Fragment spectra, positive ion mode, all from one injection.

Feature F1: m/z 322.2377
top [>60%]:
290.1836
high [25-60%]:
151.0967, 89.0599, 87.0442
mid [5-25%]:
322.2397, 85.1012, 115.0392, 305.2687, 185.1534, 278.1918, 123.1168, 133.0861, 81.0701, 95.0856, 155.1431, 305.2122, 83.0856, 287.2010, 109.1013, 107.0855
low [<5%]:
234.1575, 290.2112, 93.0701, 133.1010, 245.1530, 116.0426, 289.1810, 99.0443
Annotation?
Composition C19H32NO3+; not identified further. A better scan would help confirm this. Some main peaks are unassigned, so the spectrum may be mixed. Observed at 10.3 min.

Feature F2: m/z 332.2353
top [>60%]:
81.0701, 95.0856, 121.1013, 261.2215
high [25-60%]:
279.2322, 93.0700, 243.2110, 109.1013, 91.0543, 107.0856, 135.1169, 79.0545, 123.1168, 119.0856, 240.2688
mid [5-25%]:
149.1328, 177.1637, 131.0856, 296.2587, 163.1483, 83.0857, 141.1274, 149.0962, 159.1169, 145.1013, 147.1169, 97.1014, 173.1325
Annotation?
Losses from the precursor: HCl to 296.2587. Fragments with one fitting formula: 173.1325 C13H17+, 163.1483 C12H19+, 159.1169 C12H15+, 149.1328 C11H17+, 149.0962 C10H13O+, 147.1169 C11H15+, 145.1013 C11H13+, 141.1274 C9H17O+, 135.1169 C10H15+, 131.0856 C10H11+, 123.1168 C9H15+, 121.1013 C9H13+, 119.0856 C9H11+, 109.1013 C8H13+, 107.0856 C8H11+, 97.1014 C7H13+, 95.0856 C7H11+, 93.0700 C7H9+, 91.0543 C7H7+, 83.0857 C6H11+, 81.0701 C6H9+, 79.0545 C6H7+. Often a marker: 91.0543 (benzyl or tropylium); isomers are possible. Observed at 10.4 min.

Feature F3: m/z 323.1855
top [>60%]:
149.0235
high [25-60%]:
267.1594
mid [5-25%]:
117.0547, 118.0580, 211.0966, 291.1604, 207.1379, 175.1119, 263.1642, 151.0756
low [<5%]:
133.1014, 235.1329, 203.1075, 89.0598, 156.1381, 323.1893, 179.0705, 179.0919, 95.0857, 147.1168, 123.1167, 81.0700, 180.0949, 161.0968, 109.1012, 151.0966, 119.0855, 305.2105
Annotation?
C18H27O5+; most likely C18H26O5 as [M+H]+. No structure assigned. Observed at 10.5 min.
Annotated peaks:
  323.1893 precursor
  267.1594 C15H23O4+ (loss of C3H4O)
  263.1642 C16H23O3+ (loss of C2H4O2)
  211.0966 C11H15O4+
  207.1379 C13H19O2+
  175.1119 C12H15O+
  151.0756 C9H11O2+
  149.0235 C8H5O3+
  117.0547 C5H9O3+

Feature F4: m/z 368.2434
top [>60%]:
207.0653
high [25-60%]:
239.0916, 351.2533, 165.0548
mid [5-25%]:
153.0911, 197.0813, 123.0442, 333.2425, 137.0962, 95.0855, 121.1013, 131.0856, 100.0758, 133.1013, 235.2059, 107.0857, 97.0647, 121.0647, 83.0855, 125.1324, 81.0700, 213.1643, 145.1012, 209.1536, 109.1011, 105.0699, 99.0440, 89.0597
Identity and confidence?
Ion formula probably C20H34NO5+. A better scan would help confirm this. Observed at 10.5 min.
Annotated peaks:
  239.0916 C12H15O5+
  235.2059 C16H27O+
  209.1536 C13H21O2+
  197.0813 C10H13O4+
  165.0548 C9H9O3+
  153.0911 C9H13O2+
  145.1012 C11H13+
  137.0962 C9H13O+
  133.1013 C10H13+
  131.0856 C10H11+
  125.1324 C9H17+
  123.0442 C7H7O2+
  121.1013 C9H13+
  121.0647 C8H9O+
  109.1011 C8H13+
  107.0857 C8H11+
  105.0699 C8H9+
  99.0440 C5H7O2+
  97.0647 C6H9O+
  95.0855 C7H11+
  83.0855 C6H11+
  81.0700 C6H9+

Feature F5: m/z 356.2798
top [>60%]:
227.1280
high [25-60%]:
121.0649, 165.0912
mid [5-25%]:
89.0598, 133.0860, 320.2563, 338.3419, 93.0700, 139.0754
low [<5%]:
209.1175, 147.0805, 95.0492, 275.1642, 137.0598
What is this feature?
[M+NH4]+ of C20H34O4; best candidate, uncertain: CC(C)(C)CC(C)(C)c1ccc(OCCOCCOCCO)cc1. Likely class: Benzene and substituted derivatives. Observed at 10.3 min.
Ranked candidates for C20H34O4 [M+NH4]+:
  CC(C)(C)CC(C)(C)c1ccc(OCCOCCOCCO)cc1 63%
  CCCCCC(C)(C)c1ccc(OCCOCCOCCO)cc1 6%
  something else 31%
Annotated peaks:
  227.1280 C12H19O4+
  165.0912 C10H13O2+
  139.0754 C8H11O2+
  121.0649 C8H9O+
  93.0700 C7H9+

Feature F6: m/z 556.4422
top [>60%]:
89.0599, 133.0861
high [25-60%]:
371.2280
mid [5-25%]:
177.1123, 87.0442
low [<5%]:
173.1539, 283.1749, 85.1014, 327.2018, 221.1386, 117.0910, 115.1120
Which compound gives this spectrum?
[M+NH4]+ of C28H58O9; probably Octaethylene glycol monododecyl ether, CCCCCCCCCCCCOCCOCCOCCOCCOCCOCCOCCOCCO or a near isomer. Likely class: Organooxygen compounds. Observed at 10.5 min.
Ranked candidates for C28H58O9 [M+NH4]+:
  Octaethylene glycol monododecyl ether, CCCCCCCCCCCCOCCOCCOCCOCCOCCOCCOCCOCCO 74%
  something else 26%
Annotated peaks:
  371.2280 C16H35O9+
  283.1749 C12H27O7+
  177.1123 C8H17O4+
  173.1539 C10H21O2+
  133.0861 C6H13O3+
  89.0599 C4H9O2+
  87.0442 C4H7O2+

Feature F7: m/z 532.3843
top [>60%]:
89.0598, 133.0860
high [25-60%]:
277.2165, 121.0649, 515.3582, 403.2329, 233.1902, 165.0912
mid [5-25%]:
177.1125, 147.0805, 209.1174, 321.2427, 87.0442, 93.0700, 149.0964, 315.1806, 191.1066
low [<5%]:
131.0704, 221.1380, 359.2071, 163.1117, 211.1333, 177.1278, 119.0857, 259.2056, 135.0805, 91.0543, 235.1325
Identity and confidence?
Likely CC(C)(C)CC(C)(C)c1ccc(OCCOCCOCCOCCOCCOCCOCCO)cc1 (C28H50O8, [M+NH4]+). Likely class: Benzene and substituted derivatives. Observed at 10.3 min.
Ranked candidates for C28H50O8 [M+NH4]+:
  CC(C)(C)CC(C)(C)c1ccc(OCCOCCOCCOCCOCCOCCOCCO)cc1 78%
  something else 22%
Annotated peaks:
  515.3582 C28H51O8+ (loss of NH3)
  403.2329 C20H35O8+ from *c1ccc(OCCOCCOCCOCCOCCOCCOCCO)cc1
  315.1806 C16H27O6+
  277.2165 C18H29O2+ from *CCOCCOc1ccc(C(C)(C)CC(C)(C)C)cc1
  233.1902 C16H25O+ from *CCOc1ccc(C(C)(C)CC(C)(C)C)cc1
  209.1174 C12H17O3+
  191.1066 C12H15O2+
  165.0912 C10H13O2+
  149.0964 C10H13O+
  147.0805 C10H11O+
  121.0649 C8H9O+
  93.0700 C7H9+
  87.0442 C4H7O2+

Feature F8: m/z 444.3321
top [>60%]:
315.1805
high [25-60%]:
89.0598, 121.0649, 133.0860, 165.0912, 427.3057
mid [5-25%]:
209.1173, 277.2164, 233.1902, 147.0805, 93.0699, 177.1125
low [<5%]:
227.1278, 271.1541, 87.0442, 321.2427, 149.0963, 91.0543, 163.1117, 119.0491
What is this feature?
Likely CC(C)(C)CC(C)(C)c1ccc(OCCOCCOCCOCCOCCO)cc1 (C24H42O6, [M+NH4]+). Likely class: Benzene and substituted derivatives. Observed at 10.3 min.
Ranked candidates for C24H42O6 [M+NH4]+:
  CC(C)(C)CC(C)(C)c1ccc(OCCOCCOCCOCCOCCO)cc1 76%
  something else 24%
Annotated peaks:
  427.3057 C24H43O6+ (loss of NH3)
  315.1805 C16H27O6+ from *c1ccc(OCCOCCOCCOCCOCCO)cc1
  233.1902 C16H25O+ from *CCOc1ccc(C(C)(C)CC(C)(C)C)cc1
  227.1278 C12H19O4+
  209.1173 C12H17O3+
  165.0912 C10H13O2+
  147.0805 C10H11O+
  121.0649 C8H9O+
  93.0699 C7H9+

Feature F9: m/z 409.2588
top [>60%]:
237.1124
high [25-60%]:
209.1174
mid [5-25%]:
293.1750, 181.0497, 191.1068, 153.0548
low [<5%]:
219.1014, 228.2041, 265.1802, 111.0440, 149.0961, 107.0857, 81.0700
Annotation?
C23H37O6+; most likely C23H36O6 as [M+H]+. No structure assigned. Observed at 10.4 min.
Annotated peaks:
  293.1750 C17H25O4+
  237.1124 C13H17O4+
  219.1014 C13H15O3+
  209.1174 C12H17O3+
  191.1068 C12H15O2+
  181.0497 C9H9O4+
  153.0548 C8H9O3+

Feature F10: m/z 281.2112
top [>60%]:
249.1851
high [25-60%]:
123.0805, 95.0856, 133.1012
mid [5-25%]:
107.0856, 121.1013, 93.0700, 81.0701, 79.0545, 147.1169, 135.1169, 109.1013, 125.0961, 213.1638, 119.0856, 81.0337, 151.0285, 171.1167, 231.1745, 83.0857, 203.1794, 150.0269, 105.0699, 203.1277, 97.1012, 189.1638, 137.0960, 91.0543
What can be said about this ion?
Tentatively the lipid FA 16:3;O methyl ester (C17H28O3, [M+H]+). Observed at 10.5 min.
Annotated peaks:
  249.1851 C16H25O2+ (loss of CH4O)
  231.1745 C16H23O+ (loss of CH6O2)
  213.1638 C16H21+ (loss of CH8O3)
  203.1794 C15H23+ (loss of C2H6O3)
  189.1638 C14H21+ (loss of C3H8O3)
  147.1169 C11H15+
  137.0960 C9H13O+
  135.1169 C10H15+
  133.1012 C10H13+
  125.0961 C8H13O+
  123.0805 C8H11O+
  121.1013 C9H13+
  119.0856 C9H11+
  109.1013 C8H13+
  107.0856 C8H11+
  105.0699 C8H9+
  97.1012 C7H13+
  95.0856 C7H11+
  93.0700 C7H9+
  91.0543 C7H7+
  83.0857 C6H11+
  81.0701 C6H9+
  81.0337 C5H5O+
  79.0545 C6H7+

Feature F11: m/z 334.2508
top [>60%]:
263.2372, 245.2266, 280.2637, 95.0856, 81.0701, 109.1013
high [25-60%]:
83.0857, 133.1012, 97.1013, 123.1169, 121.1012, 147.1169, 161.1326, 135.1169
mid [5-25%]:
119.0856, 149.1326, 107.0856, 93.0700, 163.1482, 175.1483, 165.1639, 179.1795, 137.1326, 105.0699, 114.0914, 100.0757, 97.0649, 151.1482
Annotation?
Fragments with one fitting formula: 165.1639 C12H21+, 163.1482 C12H19+, 161.1326 C12H17+, 151.1482 C11H19+, 149.1326 C11H17+, 147.1169 C11H15+, 137.1326 C10H17+, 135.1169 C10H15+, 133.1012 C10H13+, 123.1169 C9H15+, 121.1012 C9H13+, 119.0856 C9H11+, 114.0914 C6H12NO+, 109.1013 C8H13+, 107.0856 C8H11+, 105.0699 C8H9+, 100.0757 C5H10NO+, 97.1013 C7H13+, 97.0649 C6H9O+, 95.0856 C7H11+, 93.0700 C7H9+, 83.0857 C6H11+, 81.0701 C6H9+. Observed at 10.3 min.

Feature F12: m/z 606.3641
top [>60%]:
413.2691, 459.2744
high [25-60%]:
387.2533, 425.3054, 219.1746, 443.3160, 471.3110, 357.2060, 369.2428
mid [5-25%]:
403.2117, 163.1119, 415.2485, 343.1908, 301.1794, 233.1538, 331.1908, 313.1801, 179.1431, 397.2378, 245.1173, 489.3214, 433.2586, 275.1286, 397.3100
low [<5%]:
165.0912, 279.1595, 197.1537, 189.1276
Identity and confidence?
Ion formula probably C33H52NO9+. This ion alone may not settle the call. Observed at 10.3 min.
Annotated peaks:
  489.3214 C29H45O6+
  471.3110 C29H43O5+
  459.2744 C27H39O6+
  443.3160 C28H43O4+
  433.2586 C25H37O6+
  425.3054 C28H41O3+
  415.2485 C25H35O5+
  413.2691 C26H37O4+
  403.2117 C23H31O6+
  397.3100 C27H41O2+
  397.2378 C25H33O4+
  387.2533 C24H35O4+
  369.2428 C24H33O3+
  357.2060 C22H29O4+
  343.1908 C21H27O4+
  331.1908 C20H27O4+
  313.1801 C20H25O3+
  301.1794 C19H25O3+
  279.1595 C16H23O4+
  275.1286 C16H19O4+
  245.1173 C15H17O3+
  233.1538 C15H21O2+
  219.1746 C15H23O+
  197.1537 C12H21O2+
  189.1276 C13H17O+
  179.1431 C12H19O+
  165.0912 C10H13O2+
  163.1119 C11H15O+

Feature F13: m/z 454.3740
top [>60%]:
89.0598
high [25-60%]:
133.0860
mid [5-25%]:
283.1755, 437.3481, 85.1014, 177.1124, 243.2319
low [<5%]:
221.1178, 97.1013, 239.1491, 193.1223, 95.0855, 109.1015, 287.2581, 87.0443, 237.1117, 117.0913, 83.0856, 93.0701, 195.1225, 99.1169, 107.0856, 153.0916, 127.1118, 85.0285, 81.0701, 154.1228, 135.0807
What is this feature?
Tentatively CCCCCCCCCCCOCCOCCOCCOCCOCCOCCO or a related isomer (C23H48O7, [M+NH4]+). Likely class: Organooxygen compounds. Observed at 10.5 min.
Ranked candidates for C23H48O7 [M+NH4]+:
  CCCCCCCCCCCOCCOCCOCCOCCOCCOCCO 65%
  something else 35%
Annotated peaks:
  437.3481 C23H49O7+ (loss of NH3)
  283.1755 C12H27O7+
  243.2319 C15H31O2+
  239.1491 C10H23O6+
  177.1124 C8H17O4+
  133.0860 C6H13O3+
  97.1013 C7H13+
  89.0598 C4H9O2+
  85.1014 C6H13+

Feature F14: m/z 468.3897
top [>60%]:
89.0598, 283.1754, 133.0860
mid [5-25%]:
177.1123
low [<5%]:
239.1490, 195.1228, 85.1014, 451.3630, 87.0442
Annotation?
C24H54NO7+; most likely C24H50O7 as [M+NH4]+. No structure assigned. Observed at 10.5 min.
Ranked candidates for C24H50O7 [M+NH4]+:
  Hexaethylene glycol monododecyl ether, CCCCCCCCCCCCOCCOCCOCCOCCOCCOCCO 21%
  CCCCCCCCCCC(C)OCCOCCOCCOCCOCCOCCO (in silico) 5%
  something else 74%
Annotated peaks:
  283.1754 C12H27O7+
  239.1490 C10H23O6+
  195.1228 C8H19O5+
  85.1014 C6H13+

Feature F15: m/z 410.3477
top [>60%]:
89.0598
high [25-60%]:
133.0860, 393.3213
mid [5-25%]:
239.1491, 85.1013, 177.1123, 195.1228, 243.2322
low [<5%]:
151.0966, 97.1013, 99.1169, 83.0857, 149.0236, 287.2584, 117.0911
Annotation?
Tentatively 2-[2-[2-[2-(2-undecoxyethoxy)ethoxy]ethoxy]ethoxy]ethanol, CCCCCCCCCCCOCCOCCOCCOCCOCCO or a related isomer (C21H44O6, [M+NH4]+). Likely class: Organooxygen compounds. Observed at 10.5 min.
Ranked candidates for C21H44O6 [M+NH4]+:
  2-[2-[2-[2-(2-undecoxyethoxy)ethoxy]ethoxy]ethoxy]ethanol, CCCCCCCCCCCOCCOCCOCCOCCOCCO 66%
  CC(C)CCCCCCCCOCCOCCOCCOCCOCCO 5%
  something else 29%
Annotated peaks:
  393.3213 C21H45O6+ (loss of NH3)
  239.1491 C10H23O6+
  195.1228 C8H19O5+
  151.0966 C6H15O4+
  85.1013 C6H13+

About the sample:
Source given for the study: Ocean Environmental Samples
Mass spectrometer: Q Exactive
This injection: method: Q Exactive LC-MS
Project: 220420 PlumesBlooms EnvMetabOrbi
